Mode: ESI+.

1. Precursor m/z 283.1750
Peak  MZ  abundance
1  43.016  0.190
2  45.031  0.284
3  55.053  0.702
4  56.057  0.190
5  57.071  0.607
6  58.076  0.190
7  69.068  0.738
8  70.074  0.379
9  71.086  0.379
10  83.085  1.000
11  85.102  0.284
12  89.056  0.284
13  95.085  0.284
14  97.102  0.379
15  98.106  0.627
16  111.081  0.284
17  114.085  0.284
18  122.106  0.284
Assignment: Composition C12H27O7+; not identified further. This scan alone may not settle the call. Much of the strong signal is not assigned to this ion. The spectrum may be mixed. Observed at 0.8 min.

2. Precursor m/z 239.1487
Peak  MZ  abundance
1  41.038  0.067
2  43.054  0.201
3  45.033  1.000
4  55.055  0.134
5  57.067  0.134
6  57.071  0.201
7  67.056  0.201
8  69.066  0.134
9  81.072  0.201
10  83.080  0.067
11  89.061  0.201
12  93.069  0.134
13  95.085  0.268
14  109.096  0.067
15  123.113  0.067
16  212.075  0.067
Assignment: Tentative composition C10H23O6+. The spectrum may be mixed. Observed at 0.8 min.
Peak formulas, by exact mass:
  95.085 C7H11+
  93.069 C7H9+
  57.071 C4H9+
  55.055 C4H7+
  45.033 C2H5O+
  43.054 C3H7+
  41.038 C3H5+

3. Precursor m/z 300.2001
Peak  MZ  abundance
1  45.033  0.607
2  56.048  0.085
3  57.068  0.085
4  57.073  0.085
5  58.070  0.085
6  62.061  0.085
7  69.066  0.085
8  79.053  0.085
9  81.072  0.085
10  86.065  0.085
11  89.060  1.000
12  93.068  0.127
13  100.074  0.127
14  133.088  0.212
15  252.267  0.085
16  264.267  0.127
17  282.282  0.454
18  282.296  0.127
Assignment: Tentative composition C12H30NO7+. This scan alone may not settle the call. The spectrum may be mixed. Observed at 0.8 min.
Peak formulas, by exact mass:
  89.060 C4H9O2+
  79.053 C6H7+
  45.033 C2H5O+

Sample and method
Species: Homo sapiens
MS platform: ABI Sciex 6600 TripleTOF
Sample: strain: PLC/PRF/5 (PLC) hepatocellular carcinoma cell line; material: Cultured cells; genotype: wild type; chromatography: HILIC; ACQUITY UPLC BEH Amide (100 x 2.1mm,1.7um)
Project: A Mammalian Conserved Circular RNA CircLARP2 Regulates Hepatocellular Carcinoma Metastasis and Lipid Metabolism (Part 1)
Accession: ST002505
